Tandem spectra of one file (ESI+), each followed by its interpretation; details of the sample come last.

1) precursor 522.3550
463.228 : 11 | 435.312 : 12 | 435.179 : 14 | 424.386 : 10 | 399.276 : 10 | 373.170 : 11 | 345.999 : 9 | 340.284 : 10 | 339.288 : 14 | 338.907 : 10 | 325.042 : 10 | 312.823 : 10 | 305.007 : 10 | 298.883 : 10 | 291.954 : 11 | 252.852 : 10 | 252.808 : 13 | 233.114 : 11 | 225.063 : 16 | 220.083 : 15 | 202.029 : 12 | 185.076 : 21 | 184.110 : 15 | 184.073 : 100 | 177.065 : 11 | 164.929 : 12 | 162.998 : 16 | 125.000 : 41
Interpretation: The ion is C26H53NO7P+. Observed at 399 s.

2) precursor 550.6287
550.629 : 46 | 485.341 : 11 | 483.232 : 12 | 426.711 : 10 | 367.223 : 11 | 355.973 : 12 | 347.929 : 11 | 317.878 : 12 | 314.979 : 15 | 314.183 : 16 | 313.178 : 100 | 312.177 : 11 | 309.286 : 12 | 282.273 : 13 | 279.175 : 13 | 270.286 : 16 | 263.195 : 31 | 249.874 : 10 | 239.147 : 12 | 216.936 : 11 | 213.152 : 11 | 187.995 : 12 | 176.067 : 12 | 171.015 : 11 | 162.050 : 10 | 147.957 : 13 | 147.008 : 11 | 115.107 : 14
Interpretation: Ion formula probably C38H80N+. Much of the strong signal is not assigned to this ion. Observed at 644 s.

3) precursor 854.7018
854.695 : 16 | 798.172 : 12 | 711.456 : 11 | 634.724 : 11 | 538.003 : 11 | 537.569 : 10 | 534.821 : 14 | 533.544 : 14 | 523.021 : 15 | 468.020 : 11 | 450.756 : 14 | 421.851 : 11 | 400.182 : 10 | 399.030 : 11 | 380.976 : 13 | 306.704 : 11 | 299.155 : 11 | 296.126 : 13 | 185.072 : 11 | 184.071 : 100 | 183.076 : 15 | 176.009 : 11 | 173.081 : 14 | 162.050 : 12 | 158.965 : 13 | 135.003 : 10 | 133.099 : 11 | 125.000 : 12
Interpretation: Ion formula probably C50H97NO7P+. A better scan would help confirm this. Observed at 478 s.

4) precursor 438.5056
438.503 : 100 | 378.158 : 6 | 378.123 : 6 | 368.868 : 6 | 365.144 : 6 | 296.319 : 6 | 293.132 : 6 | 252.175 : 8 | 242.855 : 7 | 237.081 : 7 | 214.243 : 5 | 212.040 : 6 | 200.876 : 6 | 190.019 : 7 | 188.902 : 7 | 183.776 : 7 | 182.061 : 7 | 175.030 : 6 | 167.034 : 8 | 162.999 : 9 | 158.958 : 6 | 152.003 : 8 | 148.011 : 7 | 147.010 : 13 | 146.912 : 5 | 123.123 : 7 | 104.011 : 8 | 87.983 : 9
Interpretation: Ion formula probably C30H64N+. A better scan would help confirm this. Observed at 683 s.

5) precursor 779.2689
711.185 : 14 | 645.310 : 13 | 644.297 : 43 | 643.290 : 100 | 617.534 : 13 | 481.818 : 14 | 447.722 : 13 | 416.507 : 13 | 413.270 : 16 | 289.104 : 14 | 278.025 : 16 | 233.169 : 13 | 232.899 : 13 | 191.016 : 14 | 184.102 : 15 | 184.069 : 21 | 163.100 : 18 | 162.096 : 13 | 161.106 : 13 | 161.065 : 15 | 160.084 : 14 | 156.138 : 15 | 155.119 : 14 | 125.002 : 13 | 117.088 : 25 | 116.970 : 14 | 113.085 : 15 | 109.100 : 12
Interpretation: Low-mass fragments fit 155.119 C8H15N2O+, 109.100 C8H13+. Observed at 576 s.

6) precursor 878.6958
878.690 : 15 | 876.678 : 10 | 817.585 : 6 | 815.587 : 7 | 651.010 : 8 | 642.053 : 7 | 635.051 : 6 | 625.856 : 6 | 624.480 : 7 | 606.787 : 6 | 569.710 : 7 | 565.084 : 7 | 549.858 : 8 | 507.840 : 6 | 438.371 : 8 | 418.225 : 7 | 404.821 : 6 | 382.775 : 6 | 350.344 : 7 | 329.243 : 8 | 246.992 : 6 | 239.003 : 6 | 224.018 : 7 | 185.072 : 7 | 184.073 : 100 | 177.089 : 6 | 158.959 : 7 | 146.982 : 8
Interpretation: Ion formula probably C52H97NO7P+. Confidence 0.63. Observed at 560 s.
Peaks: 184.073 C5H15NO4P+ | 350.344 C23H44NO+ | 878.690 precursor

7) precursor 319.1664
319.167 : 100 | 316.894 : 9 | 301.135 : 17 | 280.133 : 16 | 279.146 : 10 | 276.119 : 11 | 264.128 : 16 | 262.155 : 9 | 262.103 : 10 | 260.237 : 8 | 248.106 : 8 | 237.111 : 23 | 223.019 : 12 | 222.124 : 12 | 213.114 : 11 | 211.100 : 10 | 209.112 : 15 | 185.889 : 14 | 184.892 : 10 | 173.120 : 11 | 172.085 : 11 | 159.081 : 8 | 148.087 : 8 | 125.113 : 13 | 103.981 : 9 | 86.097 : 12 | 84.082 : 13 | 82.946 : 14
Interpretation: Low-mass fragments fit 86.097 C5H12N+, 84.082 C5H10N+. Observed at 627 s.

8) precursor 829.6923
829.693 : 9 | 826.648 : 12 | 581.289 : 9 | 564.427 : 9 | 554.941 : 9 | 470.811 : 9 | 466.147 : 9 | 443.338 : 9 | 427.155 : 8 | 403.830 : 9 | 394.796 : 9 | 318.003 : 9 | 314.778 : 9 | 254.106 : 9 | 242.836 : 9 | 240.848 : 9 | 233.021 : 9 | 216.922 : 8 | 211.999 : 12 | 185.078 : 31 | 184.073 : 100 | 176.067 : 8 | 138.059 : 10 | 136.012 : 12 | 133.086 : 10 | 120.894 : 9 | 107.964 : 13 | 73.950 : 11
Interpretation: Ion formula probably C48H95NO7P+. What was isolated is the M+1 isotope of that ion. Confidence 0.51. Observed at 537 s.

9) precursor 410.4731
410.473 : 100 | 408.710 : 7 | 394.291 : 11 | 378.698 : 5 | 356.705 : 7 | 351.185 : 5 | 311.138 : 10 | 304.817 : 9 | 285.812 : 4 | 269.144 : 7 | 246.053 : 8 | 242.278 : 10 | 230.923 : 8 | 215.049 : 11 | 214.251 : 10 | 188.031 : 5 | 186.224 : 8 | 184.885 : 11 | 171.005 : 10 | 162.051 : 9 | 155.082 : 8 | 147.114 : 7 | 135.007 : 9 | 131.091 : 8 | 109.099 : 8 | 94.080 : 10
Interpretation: Ion formula probably C28H60N+. A better scan would help confirm this. Observed at 581 s.

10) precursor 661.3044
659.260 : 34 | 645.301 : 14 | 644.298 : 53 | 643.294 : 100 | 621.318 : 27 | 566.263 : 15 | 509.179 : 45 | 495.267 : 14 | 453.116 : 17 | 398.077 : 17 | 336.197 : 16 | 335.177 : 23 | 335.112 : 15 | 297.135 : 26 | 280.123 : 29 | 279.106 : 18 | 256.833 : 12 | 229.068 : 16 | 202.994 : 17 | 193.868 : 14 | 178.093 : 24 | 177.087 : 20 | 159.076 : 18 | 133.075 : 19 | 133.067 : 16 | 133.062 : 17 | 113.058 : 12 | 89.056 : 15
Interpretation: Precursor loses H2O to 643.294. Observed at 575 s.

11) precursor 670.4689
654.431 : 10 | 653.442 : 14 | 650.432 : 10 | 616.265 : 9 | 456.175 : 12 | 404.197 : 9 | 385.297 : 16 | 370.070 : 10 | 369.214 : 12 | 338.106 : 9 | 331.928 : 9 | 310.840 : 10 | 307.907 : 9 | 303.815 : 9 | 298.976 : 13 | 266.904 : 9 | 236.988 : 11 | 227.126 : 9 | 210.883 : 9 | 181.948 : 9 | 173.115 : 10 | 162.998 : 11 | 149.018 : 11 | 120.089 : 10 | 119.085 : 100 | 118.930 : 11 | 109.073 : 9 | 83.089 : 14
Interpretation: Ion formula probably C40H64NO7+. Confidence 0.63. Observed at 623 s.
Peaks: 119.085 C9H11+ | 369.214 C19H31NO6+• | 653.442 C40H61O7+ (loss of NH3)

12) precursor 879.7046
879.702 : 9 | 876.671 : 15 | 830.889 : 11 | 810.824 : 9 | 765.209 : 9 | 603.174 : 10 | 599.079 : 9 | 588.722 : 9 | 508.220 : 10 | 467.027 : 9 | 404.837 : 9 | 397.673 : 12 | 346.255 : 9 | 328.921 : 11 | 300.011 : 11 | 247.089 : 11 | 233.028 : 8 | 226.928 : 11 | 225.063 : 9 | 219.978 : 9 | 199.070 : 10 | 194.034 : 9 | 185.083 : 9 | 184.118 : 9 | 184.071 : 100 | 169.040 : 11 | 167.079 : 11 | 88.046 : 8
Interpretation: Ion formula probably C52H97NO7P+. What was isolated is the M+1 isotope of that ion. Observed at 547 s.

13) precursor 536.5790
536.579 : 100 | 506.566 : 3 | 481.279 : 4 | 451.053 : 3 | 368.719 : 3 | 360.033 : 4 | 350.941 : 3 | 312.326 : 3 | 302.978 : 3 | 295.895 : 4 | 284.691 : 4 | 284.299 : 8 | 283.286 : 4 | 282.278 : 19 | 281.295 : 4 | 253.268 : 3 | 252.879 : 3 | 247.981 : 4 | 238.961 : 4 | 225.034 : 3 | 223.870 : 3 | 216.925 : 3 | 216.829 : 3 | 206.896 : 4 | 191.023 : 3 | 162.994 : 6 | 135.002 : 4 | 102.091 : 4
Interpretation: Ion formula probably C36H74NO+. A better scan would help confirm this. Observed at 682 s.

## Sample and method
Species: Homo sapiens
MS platform: maXis
Method: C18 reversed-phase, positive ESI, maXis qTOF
Material: mouth rinse
Dataset: Cross Sectional CF Sputum Samples
